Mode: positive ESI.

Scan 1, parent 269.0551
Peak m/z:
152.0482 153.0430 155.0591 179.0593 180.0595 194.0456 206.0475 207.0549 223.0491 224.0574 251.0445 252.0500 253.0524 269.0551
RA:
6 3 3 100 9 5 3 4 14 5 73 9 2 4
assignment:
[C11H6N+] - - [C12H7N2+ (C2H2O4 lost)] - - - - [C13H7N2O2+ (CH2O2 lost)] - - - - [C14H9N2O4+ (precursor)]
ID: [M+H]+ of C14H8N2O4, probably Phenazine-1,6-dicarboxylic acid, O=C(O)c1cccc2nc3c(C(=O)O)cccc3nc12. Likely class: Diazanaphthalenes. Estimated probability 0.79. It comes off at 223 s.
Candidates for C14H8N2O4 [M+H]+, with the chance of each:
  Phenazine-1,6-dicarboxylic acid, O=C(O)c1cccc2nc3c(C(=O)O)cccc3nc12: 79%
  other: 21%

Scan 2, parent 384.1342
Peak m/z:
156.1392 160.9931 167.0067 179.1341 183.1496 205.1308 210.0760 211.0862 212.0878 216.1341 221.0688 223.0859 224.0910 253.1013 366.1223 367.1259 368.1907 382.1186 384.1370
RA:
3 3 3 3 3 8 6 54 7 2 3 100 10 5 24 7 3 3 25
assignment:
- - - - - - - [C13H11N2O+] - - - [C14H11N2O+] - [C20H13+] [C23H16N3O2+ (H2O lost)] - - - [C23H18N3O3+ (precursor)]
ID: Ion formula probably C23H18N3O3+. This scan alone may not settle the call. Estimated probability 0.52. It comes off at 219 s.

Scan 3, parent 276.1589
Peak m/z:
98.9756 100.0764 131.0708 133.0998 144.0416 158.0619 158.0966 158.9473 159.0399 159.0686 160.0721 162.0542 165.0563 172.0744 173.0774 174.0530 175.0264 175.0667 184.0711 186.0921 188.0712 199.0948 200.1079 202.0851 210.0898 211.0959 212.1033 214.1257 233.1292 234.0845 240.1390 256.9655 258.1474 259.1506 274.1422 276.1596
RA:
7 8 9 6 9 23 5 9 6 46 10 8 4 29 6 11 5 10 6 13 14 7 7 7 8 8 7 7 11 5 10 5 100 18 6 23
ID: C16H22NO3+; most likely C16H21NO3 as [M+H]+. No structure assigned. It comes off at 224 s.

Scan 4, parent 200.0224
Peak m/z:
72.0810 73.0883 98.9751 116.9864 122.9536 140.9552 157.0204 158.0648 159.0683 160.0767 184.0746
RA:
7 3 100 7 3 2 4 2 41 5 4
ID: Reads as inorganic or metal-containing ion. Estimated probability 0.80. It comes off at 218 s.

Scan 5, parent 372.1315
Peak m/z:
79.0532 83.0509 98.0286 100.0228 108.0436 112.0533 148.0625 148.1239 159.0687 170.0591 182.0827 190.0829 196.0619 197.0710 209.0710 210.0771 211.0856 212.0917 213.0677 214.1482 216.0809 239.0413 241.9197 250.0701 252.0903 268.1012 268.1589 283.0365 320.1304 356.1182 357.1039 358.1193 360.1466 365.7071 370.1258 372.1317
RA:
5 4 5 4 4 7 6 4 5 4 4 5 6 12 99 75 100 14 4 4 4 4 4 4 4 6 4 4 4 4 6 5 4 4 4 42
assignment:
[C6H7+] - - - - - - - - [C11H8NO+] - [C9H11F3N+] - [C12H9N2O+] [C13H9N2O+] [C13H10N2O+•] [C13H11N2O+] - - - - - - - - - - - - - - - - - - -
ID: Tentatively O=C(Nc1cccc(C(F)(F)F)c1)c1ccccc1NCc1ccncc1 (C20H16F3N3O, [M+H]+). This scan alone may not settle the call. Estimated probability 0.57. It comes off at 219 s.
Candidates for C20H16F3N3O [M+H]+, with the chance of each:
  O=C(Nc1cccc(C(F)(F)F)c1)c1ccccc1NCc1ccncc1: 57%
  other: 43%

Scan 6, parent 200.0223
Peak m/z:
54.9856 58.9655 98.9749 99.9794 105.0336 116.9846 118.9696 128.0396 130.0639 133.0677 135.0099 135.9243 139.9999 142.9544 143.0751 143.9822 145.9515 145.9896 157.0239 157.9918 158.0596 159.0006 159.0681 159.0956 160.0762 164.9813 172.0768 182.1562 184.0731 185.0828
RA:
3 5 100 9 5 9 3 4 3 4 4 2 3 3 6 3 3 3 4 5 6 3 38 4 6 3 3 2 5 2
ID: Reads as inorganic or metal-containing ion. Estimated probability 0.80. It comes off at 217 s.

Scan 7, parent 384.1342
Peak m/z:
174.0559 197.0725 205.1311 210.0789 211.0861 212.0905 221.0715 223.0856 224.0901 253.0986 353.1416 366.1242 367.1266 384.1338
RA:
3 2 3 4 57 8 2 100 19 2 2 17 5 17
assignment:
- - - - [C13H11N2O+] - - [C14H11N2O+] - - - [C23H16N3O2+ (H2O lost)] - [C23H18N3O3+ (precursor)]
ID: Ion formula probably C23H18N3O3+. This scan alone may not settle the call. Estimated probability 0.52. It comes off at 221 s.

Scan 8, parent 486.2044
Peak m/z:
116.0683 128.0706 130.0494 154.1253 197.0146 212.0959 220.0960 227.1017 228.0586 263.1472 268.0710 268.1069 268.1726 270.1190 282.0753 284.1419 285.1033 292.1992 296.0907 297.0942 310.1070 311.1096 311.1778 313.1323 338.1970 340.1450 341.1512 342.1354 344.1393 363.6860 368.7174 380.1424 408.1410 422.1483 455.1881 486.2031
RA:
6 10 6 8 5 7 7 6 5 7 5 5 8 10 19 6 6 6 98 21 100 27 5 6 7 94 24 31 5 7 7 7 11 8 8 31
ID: Small ions: 130.0494 C5H8NO3+, 128.0706 C6H10NO2+. Candidate ion formulas, none certain: C25H32N3O5S+ (84% of fragment height). It comes off at 216 s.

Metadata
Organism: Pseudomonas aeruginosa
MS platform: impact
Preparation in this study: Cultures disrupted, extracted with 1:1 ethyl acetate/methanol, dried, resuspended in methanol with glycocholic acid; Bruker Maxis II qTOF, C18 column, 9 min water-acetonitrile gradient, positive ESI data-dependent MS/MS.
Time: 72 h
Strain: PAO1
Medium: SDSU artificial sputum medium
Setting: static 24-well plate, 37 C
Porcine gastric mucin % w/v: 2
Project: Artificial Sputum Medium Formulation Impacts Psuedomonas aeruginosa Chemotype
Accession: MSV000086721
